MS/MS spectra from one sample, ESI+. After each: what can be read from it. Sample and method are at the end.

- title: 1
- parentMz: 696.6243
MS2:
109.100   113 (C8H13+) | 282.280   160 | 567.472   121 (C38H63O3+) | 630.590   167 (C45H76N+) | 631.613   104 | 648.608   510 | 649.602   277 | 660.590   158 | 661.609   113 | 678.499   107
678.611   999 (C46H80NO2+) | 679.625   568 | 680.616   112 | 696.625   594 (precursor)
-> A weak lead: Cer 46:6;O2, C46H81NO3, [M+H]+. Retention 10.1 min.

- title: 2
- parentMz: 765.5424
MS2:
242.052   22 | 243.061   174 (C7H16O7P+) | 257.070   51 | 270.080   25 | 691.506   97 | 692.512   57 | 705.517   57 (C42H74O6P+) | 706.540   29 | 733.510   204 (C43H74O7P+) | 734.418   26
734.524   139 | 735.525   70 (C43H76O7P+) | 736.531   38 | 765.543   999 (precursor)
-> Tentative composition C44H78O8P+. Another ion of the same compound would help confirm this. Retention 10.2 min.

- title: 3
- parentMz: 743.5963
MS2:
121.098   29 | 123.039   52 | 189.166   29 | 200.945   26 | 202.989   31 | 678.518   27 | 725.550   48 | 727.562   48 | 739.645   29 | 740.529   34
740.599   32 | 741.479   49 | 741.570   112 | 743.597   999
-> No formula scored well. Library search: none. Retention 10.2 min.

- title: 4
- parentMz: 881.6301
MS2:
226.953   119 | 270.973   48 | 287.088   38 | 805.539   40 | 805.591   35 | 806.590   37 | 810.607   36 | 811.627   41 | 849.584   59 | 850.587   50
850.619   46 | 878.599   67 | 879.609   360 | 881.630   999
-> Losses from the precursor: CH5N to 850.587, C2H5NO2 to 806.590. No formula scored well. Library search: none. Retention 10.4 min.

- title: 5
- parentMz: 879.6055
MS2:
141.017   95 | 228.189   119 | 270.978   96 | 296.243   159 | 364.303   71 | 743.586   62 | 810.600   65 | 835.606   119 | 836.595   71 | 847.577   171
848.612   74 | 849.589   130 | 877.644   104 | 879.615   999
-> Losses from the precursor: CH2O to 849.589, CH4O to 847.577, HNCO to 836.595, CO2 to 835.606. No formula scored well. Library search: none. Retention 10.8 min.

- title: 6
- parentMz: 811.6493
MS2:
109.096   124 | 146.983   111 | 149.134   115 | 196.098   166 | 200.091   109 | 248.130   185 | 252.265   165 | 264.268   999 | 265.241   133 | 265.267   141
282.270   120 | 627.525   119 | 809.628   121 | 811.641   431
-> No formula scored well. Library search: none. Retention 11.1 min.

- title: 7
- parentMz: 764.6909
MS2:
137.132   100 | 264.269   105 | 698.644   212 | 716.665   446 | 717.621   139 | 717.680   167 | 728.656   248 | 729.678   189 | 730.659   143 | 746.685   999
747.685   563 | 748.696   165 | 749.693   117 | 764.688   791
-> Tentative composition C51H90NO3+. Retention 11.1 min.

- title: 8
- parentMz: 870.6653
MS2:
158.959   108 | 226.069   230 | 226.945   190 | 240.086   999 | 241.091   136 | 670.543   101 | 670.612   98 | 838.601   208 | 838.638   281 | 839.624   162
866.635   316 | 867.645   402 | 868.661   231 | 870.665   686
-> Losses from the precursor: CH4O to 838.638. No formula scored well. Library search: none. Retention 11.5 min.

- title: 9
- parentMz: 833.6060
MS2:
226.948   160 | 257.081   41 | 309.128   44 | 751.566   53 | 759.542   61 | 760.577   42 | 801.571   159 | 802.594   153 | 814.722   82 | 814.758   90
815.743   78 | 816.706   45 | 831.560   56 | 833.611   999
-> Losses from the precursor: CH4O to 801.571. No formula scored well. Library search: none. Retention 11.8 min.

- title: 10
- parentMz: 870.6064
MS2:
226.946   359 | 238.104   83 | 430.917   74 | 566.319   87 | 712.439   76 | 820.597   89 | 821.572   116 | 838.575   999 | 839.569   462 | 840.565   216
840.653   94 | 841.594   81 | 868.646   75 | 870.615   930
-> Losses from the precursor: CH4O to 838.575. No formula scored well. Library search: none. Retention 11.9 min.

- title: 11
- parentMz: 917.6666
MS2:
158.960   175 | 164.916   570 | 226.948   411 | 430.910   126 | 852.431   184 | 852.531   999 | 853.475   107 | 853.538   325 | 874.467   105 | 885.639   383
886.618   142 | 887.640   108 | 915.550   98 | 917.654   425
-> Losses from the precursor: CH5N to 886.618, CH4O to 885.639. No formula scored well. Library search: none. Retention 12.1 min.

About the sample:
Source given for the study: animalia
Acquired on: maXis
Preparation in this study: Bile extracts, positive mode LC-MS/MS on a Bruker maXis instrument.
Material: bile
Method: positive mode LC-MS/MS, maXis
Data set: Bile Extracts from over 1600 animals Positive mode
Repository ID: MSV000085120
